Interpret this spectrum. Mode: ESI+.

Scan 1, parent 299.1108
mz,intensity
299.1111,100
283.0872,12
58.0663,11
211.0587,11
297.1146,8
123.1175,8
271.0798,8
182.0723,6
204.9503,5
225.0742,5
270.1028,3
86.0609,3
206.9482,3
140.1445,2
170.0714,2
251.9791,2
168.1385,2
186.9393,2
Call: Composition C12H20NaO7+; not identified further. This scan alone may not settle the call. Retention time: 8.6 min.

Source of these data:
Sample origin: Homo sapiens
Acquired on: Q Exactive
Sample: treatment: untreated; material: cultured cells
Title: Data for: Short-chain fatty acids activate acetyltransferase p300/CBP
